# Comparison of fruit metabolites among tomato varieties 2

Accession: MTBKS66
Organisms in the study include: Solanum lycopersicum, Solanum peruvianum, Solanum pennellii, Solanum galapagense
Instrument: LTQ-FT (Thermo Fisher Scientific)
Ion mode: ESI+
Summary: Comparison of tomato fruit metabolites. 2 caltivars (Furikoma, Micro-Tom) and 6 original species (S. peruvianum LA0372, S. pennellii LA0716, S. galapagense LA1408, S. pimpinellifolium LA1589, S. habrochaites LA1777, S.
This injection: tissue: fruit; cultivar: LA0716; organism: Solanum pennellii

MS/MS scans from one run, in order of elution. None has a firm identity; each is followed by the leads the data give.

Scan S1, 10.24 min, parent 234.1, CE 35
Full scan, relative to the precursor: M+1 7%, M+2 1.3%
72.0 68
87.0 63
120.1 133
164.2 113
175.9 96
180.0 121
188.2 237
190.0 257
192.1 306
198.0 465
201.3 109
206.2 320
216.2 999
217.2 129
Tentative composition C8H12NO7+. This ion alone may not settle the call.

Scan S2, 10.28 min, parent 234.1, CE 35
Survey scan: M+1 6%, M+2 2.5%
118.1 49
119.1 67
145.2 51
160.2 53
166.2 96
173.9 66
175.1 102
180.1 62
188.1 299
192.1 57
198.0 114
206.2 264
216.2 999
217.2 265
Tentative composition C8H12NO7+. This ion alone may not settle the call.

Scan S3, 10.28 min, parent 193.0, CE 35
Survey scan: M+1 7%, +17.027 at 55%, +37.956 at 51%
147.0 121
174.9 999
Tentative composition C6H9O7+. This scan alone may not settle the call.

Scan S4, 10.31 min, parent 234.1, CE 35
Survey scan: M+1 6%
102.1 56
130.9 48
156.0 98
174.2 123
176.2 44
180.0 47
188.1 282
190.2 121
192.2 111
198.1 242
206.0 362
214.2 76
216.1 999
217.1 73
Tentative composition C8H12NO7+. This ion alone may not settle the call.

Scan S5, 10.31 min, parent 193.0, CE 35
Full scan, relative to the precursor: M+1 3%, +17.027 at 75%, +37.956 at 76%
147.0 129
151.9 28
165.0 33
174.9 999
Likely inorganic or metal-containing ion.

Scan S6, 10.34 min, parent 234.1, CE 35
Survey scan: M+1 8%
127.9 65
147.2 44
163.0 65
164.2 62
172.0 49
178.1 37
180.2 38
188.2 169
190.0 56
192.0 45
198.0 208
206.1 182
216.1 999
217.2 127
Tentative composition C8H12NO7+. This ion alone may not settle the call.

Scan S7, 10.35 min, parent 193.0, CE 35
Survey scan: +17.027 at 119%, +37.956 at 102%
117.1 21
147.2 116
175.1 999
Tentative composition C6H9O7+. This scan alone may not settle the call.

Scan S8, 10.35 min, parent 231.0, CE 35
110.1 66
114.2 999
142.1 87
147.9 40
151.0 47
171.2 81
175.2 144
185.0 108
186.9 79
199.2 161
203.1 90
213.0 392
Tentative composition C6H8KO7+. This ion alone may not settle the call.

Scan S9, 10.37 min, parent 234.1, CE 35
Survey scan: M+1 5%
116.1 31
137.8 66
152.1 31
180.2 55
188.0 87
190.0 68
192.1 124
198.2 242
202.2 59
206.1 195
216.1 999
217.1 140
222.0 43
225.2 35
Tentative composition C8H12NO7+. This ion alone may not settle the call.

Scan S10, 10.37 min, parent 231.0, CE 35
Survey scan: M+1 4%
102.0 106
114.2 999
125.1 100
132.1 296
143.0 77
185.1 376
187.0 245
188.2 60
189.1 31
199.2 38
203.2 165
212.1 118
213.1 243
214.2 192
Tentative composition C6H8KO7+. This ion alone may not settle the call.

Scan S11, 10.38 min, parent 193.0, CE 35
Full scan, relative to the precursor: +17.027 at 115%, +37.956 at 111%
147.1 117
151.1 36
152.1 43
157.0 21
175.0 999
Tentative composition C6H9O7+. This scan alone may not settle the call.

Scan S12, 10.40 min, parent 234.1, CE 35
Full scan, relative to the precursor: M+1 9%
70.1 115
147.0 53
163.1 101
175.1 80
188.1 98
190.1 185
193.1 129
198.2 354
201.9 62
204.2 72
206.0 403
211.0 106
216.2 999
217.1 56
Tentative composition C8H12NO7+. This ion alone may not settle the call.

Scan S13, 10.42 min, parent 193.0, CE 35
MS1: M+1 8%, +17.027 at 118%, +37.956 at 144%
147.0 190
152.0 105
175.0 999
Tentative composition C6H9O7+. This scan alone may not settle the call.

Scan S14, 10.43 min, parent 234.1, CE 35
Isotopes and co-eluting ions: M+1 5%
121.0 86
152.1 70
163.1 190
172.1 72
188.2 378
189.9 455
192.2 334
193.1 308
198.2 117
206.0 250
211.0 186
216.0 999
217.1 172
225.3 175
Tentative composition C8H12NO7+. This ion alone may not settle the call.

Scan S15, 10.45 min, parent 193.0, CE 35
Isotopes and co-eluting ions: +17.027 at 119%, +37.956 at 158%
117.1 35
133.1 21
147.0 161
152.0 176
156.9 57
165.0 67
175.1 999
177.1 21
Likely inorganic or metal-containing ion. This scan alone may not settle the call.

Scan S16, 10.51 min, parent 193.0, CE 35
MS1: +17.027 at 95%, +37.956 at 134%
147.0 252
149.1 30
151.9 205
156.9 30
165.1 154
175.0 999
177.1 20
Likely inorganic or metal-containing ion. This scan alone may not settle the call.

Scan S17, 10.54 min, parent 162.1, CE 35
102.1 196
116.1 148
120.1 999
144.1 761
Tentative composition C6H12NO4+. This scan alone may not settle the call.

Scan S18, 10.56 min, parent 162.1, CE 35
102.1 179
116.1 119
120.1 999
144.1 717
Tentative composition C6H12NO4+.

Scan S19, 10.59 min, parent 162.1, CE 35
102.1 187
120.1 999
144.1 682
Tentative composition C6H12NO4+. This scan alone may not settle the call.

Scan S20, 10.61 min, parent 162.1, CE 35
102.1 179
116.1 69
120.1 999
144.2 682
Tentative composition C6H12NO4+. This scan alone may not settle the call.

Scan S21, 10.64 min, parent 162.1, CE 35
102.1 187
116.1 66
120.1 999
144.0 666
The ion is C6H12NO4+. This scan alone may not settle the call.

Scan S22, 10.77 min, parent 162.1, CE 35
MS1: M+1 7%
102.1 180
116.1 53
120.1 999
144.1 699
Tentative composition C6H12NO4+. This scan alone may not settle the call.

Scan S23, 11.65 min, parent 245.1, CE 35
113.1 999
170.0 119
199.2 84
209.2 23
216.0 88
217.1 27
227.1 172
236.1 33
The ion is C9H13N2O6+. This scan alone may not settle the call.

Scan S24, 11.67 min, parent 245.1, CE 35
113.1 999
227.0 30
The ion is C9H13N2O6+. This scan alone may not settle the call.

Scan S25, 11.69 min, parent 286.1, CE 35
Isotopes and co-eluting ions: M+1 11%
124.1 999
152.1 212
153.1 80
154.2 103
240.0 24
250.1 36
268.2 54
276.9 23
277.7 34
Tentative composition C11H16N3O6+. This ion alone may not settle the call.

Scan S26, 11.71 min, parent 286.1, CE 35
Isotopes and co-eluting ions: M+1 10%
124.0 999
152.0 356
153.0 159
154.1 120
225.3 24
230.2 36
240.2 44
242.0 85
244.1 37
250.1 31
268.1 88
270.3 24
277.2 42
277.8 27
Tentative composition C11H16N3O6+. This ion alone may not settle the call.

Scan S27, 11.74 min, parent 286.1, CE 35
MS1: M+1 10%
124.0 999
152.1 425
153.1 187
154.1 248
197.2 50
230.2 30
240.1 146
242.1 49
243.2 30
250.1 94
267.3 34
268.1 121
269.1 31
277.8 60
Tentative composition C11H16N3O6+. This ion alone may not settle the call.

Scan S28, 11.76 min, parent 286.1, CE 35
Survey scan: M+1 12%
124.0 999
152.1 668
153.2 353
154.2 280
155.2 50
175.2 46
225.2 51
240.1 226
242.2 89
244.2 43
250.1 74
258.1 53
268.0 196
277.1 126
Tentative composition C11H16N3O6+. This ion alone may not settle the call.

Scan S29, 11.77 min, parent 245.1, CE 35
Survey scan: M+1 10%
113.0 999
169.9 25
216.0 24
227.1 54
Tentative composition C9H13N2O6+. This scan alone may not settle the call.
